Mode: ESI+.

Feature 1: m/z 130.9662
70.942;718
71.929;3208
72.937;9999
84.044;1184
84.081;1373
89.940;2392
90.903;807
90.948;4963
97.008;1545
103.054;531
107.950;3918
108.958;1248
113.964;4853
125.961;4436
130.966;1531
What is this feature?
Reads as inorganic or metal-containing ion. Retention time: 0.6 min.

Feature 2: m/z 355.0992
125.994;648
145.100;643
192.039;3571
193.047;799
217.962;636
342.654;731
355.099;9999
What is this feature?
Tentative composition C14H20NaO9+. Retention time: 0.6 min.
Assigned peaks: 192.039 C8H9NaO4+•; 193.047 C8H10NaO4+; 355.099 C14H20NaO9+ (precursor)
Possible structures for C14H20O9 [M+Na]+ (probability): COc1ccc(O)c(OC2OC(CO)C(O)C(O)C2O)c1OC (0.20); Koaburaside, COc1cc(OC2OC(CO)C(O)C(O)C2O)cc(OC)c1O (0.08); COc1c(OC2OC(CO)C(O)C(O)C2O)ccc(CO)c1O (0.08); Leonuriside A, COc1cc(O)cc(OC)c1OC1OC(CO)C(O)C(O)C1O (0.05); not listed (0.59)

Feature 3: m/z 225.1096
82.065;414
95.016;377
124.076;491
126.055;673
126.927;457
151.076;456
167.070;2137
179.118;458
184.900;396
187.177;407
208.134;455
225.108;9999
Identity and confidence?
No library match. Formula: undetermined. Low-mass fragments fit 151.076 C9H11O2+, 82.065 C5H8N+. Retention time: 0.5 min.

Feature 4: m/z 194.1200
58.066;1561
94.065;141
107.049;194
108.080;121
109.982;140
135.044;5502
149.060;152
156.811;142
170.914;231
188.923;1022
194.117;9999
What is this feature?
Ion C11H16NO2+, likely [M+H]+ of C11H15NO2; structure open. Retention time: 0.6 min.
Assigned peaks: 58.066 C3H8N+; 135.044 C8H7O2+ loss of C3H9N; 194.117 C11H16NO2+ (precursor)
Possible structures for C11H15NO2 [M+H]+ (probability): Butyl 4-aminobenzoate, CCCCOC(=O)c1ccc(N)cc1 (0.30); pentyl pyridine-4-carboxylate, CCCCCOC(=O)c1ccncc1 (0.07); not listed (0.63)

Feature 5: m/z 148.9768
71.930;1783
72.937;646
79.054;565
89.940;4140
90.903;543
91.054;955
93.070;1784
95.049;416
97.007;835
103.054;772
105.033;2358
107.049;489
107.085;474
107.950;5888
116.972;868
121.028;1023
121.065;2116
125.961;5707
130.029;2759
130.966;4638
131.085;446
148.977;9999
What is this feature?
Likely iron adduct ion: FeC2H7NO3+. Retention time: 0.6 min.

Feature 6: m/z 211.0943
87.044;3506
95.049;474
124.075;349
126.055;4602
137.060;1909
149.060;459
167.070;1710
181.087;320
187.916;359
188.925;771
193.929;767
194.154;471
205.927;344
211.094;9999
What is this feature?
Tentative composition C9H16NaO4+. This ion alone may not settle the call. Retention time: 0.5 min.

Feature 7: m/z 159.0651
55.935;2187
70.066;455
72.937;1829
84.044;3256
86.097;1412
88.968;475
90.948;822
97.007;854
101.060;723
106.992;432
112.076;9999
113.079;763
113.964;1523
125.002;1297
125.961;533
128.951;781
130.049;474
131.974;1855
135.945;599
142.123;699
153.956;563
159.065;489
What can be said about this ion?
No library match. Formula: undetermined. Low-mass fragments fit 101.060 C5H9O2+, 84.044 C4H6NO+. Retention time: 0.5 min.

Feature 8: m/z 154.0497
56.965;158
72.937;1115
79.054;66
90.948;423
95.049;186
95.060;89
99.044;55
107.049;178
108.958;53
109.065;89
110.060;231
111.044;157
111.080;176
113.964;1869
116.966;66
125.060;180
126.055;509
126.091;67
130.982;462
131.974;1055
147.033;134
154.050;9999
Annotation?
Reads as inorganic or metal-containing ion. This scan alone may not settle the call. Retention time: 0.5 min.

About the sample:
Organism or sample type: Homo sapiens
Instrument: Q Exactive
Treatment: baseline (normal sleep)
Time: visit 2
Extract: ethanol-water (9:1)
Material: stool
Method: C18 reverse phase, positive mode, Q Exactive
Data set: ONR Primary - Stool
